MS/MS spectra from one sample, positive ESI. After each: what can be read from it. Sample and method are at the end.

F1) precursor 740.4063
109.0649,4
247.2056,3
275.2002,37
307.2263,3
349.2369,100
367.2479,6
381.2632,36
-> Ion formula probably C34H62NO16+. Retention time: 6.5 min.
Assigned peaks: 109.0649 C7H9O+; 275.2002 C18H27O2+; 349.2369 C21H33O4+; 367.2479 C21H35O5+; 381.2632 C22H37O5+

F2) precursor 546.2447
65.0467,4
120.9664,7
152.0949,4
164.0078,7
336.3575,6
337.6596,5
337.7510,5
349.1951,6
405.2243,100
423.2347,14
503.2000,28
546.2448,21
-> C23H42NNaO10P+; most likely C23H42NO10P as [M+Na]+. No structure assigned. Retention time: 6.2 min.
Assigned peaks: 164.0078 C2H8NNaO4P+; 405.2243 C21H34NaO6+; 423.2347 C21H36NaO7+; 546.2448 C23H42NNaO10P+ (precursor)
Possible structures for C23H42NO10P [M+Na]+ (probability): CCCCCC(O)C=CC1C(O)CC(O)C1CC=CCC(=O)OC(CO)COP(=O)(O)OCCN (in silico) 0.20; other 0.80

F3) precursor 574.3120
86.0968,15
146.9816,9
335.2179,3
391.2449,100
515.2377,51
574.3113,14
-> A weak lead: LPC 18:2;O2, C26H50NO9P, [M+Na]+. This scan alone may not settle the call. Retention time: 6.3 min.
Assigned peaks: 86.0968 C5H12N+; 146.9816 C2H5NaO4P+; 391.2449 C21H36NaO5+; 515.2377 C23H41NaO9P+ loss of C3H9N; 574.3113 C26H50NNaO9P+ (precursor)

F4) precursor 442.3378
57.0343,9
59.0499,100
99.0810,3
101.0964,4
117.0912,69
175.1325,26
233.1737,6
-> [M+NH4]+ of C21H44O8, probably PPG (7), CC(O)COC(C)COC(C)COC(C)COC(C)COC(C)COC(C)CO. Likely class: Organooxygen compounds. Retention time: 6.2 min.
Assigned peaks: 57.0343 C3H5O+; 59.0499 C3H7O+; 101.0964 C6H13O+; 117.0912 C6H13O2+; 175.1325 C9H19O3+
Possible structures for C21H44O8 [M+NH4]+ (probability): PPG (7), CC(O)COC(C)COC(C)COC(C)COC(C)COC(C)COC(C)CO 0.86; CC(O)COCC(C)OCC(C)OCC(C)OCC(C)OCC(C)OCC(C)O 0.03; other 0.11

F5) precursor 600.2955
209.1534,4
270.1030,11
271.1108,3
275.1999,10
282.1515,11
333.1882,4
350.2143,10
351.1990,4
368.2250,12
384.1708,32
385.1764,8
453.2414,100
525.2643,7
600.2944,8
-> C28H46N3O9S+; most likely C28H45N3O9S as [M+H]+. No structure assigned. Another ion of the same compound would help confirm this. Retention time: 6.0 min.
Assigned peaks: 209.1534 C13H21O2+; 270.1030 C18H12N3+; 275.1999 C18H27O2+; 282.1515 C15H24NO2S+; 350.2143 C20H32NO2S+; 351.1990 C20H31O3S+; 368.2250 C20H34NO3S+; 384.1708 C18H28N2O5S+•; 453.2414 C23H37N2O5S+; 525.2643 C26H41N2O7S+ loss of C2H5NO2; 600.2944 C28H46N3O9S+ (precursor)

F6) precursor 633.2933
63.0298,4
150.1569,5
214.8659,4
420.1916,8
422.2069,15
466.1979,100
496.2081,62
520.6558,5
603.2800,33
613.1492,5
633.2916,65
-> Ion formula probably C34H41N4O8+. This scan alone may not settle the call. Retention time: 5.6 min.
Assigned peaks: 420.1916 C24H26N3O4+; 422.2069 C24H28N3O4+; 466.1979 C25H28N3O6+; 496.2081 C26H30N3O7+; 603.2800 C33H39N4O7+ loss of CH2O; 633.2916 C34H41N4O8+ (precursor)
Possible structures for C34H40N4O8 [M+H]+ (probability): C=CC1=C(C)C(Cc2[nH]c(C3c4[nH]c(CC5NC(=O)C(C)=C5CCO)c(C)c4C(=O)C3C(=O)OC)c(CCC(=O)O)c2C)NC1=O 0.35; other 0.65

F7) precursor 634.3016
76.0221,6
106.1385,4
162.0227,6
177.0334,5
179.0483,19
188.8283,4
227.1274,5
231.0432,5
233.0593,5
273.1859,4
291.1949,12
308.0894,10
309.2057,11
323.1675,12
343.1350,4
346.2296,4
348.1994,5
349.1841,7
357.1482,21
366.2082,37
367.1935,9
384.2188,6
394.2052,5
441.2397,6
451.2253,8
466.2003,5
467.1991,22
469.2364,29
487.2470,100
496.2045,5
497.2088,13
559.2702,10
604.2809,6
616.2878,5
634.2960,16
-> C28H48N3O11S+; most likely C28H47N3O11S as [M+H]+. No structure assigned. Likely class: Carboxylic acids and derivatives. Retention time: 5.6 min.
Assigned peaks: 76.0221 C2H6NS+; 162.0227 C5H8NO3S+; 227.1274 C12H19O4+; 273.1859 C18H25O2+; 291.1949 C18H27O3+; 308.0894 C15H16O7+•; 309.2057 C18H29O4+; 323.1675 C18H27O3S+; 343.1350 C11H23N2O10+; 348.1994 C20H30NO2S+; 349.1841 C20H29O3S+; 357.1482 C16H25N2O5S+; 367.1935 C20H31O4S+; 394.2052 C21H32NO4S+; 441.2397 C25H33N2O5+; 451.2253 C23H35N2O5S+; 469.2364 C23H37N2O6S+; 487.2470 C23H39N2O7S+; 497.2088 C24H35NO8S+•; 559.2702 C26H43N2O9S+ loss of C2H5NO2; 634.2960 C28H48N3O11S+ (precursor)

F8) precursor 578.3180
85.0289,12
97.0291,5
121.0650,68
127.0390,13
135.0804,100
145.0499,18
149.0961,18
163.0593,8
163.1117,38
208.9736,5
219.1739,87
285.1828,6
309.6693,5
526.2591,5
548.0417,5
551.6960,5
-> Ion formula probably C27H48NO12+. This scan alone may not settle the call. Retention time: 5.3 min.
Assigned peaks: 85.0289 C4H5O2+; 97.0291 C5H5O2+; 121.0650 C8H9O+; 127.0390 C6H7O3+; 135.0804 C9H11O+; 145.0499 C6H9O4+; 149.0961 C10H13O+; 163.0593 C6H11O5+; 163.1117 C11H15O+; 219.1739 C15H23O+

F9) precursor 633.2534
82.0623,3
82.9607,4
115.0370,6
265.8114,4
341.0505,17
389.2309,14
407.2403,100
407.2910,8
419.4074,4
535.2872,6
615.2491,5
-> Tentative formulas, best first: C27H46NaO13S+ 0.25. Retention time: 6.6 min.

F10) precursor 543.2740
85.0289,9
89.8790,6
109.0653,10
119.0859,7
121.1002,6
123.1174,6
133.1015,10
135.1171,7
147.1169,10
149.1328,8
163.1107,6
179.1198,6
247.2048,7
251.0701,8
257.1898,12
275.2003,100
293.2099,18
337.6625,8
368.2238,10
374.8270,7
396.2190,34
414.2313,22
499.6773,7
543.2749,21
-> Precursor loses C5H7NO3 to 414.2313. By mass alone: 149.1328 C11H17+, 147.1169 C11H15+, 135.1171 C10H15+, 133.1015 C10H13+, 119.0859 C9H11+, 109.0653 C7H9O+, 85.0289 C4H5O2+. Retention time: 6.1 min.

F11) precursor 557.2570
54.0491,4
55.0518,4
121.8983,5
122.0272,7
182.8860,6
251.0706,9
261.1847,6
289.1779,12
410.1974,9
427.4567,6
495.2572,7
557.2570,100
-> Ion formula probably C25H42NaO12+. This scan alone may not settle the call. Retention time: 5.7 min.

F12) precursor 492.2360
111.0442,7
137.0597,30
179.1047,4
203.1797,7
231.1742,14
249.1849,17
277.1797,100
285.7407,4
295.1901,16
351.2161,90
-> Precursor loses C2H8NO4P to 351.2161. By mass alone: 137.0597 C8H9O2+, 111.0442 C6H7O2+. Tentative formulas, best first: C27H35NNaO6+ 0.16; C24H39KNO7+ 0.09. Retention time: 6.3 min.

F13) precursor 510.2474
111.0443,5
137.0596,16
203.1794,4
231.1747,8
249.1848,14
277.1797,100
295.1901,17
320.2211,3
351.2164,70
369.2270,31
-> Tentative formulas, best first: C29H36NO7+ 0.72. The first would be C29H35NO7 as [M+H]+. Under C29H36NO7+: peaks explained: 351.2164 C20H31O5+, 295.1901 C17H27O4+, 277.1797 C17H25O3+, 249.1848 C16H25O2+, 231.1747 C16H23O+, 203.1794 C15H23+, 137.0596 C8H9O2+, 111.0443 C6H7O2+. Retention time: 5.5 min.

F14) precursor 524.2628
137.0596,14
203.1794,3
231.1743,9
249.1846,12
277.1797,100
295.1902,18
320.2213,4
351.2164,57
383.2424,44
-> Ion formula probably C23H43NO10P+. Another ion of the same compound would help confirm this. Retention time: 6.1 min.
Assigned peaks: 137.0596 C8H9O2+; 231.1743 C16H23O+; 249.1846 C16H25O2+; 277.1797 C17H25O3+; 295.1902 C17H27O4+; 351.2164 C20H31O5+; 383.2424 C21H35O6+

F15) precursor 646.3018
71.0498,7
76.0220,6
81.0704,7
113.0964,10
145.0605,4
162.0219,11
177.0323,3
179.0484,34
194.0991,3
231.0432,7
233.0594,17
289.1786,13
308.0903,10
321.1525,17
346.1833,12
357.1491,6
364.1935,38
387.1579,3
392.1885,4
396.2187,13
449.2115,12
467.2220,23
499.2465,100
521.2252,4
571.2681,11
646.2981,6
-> By mass alone: 113.0964 C7H13O+, 81.0704 C6H9+. Retention time: 5.7 min.

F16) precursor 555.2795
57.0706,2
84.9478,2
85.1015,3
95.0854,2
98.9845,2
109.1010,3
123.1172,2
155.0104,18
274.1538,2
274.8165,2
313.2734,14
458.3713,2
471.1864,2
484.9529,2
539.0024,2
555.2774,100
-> By mass alone: 123.1172 C9H15+, 109.1010 C8H13+, 95.0854 C7H11+, 85.1015 C6H13+. Retention time: 6.5 min.

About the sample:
Source: Dioon edule
Instrument: Orbitrap Fusion
Setting: botanical garden, adult live plants
Material: stem
Dataset: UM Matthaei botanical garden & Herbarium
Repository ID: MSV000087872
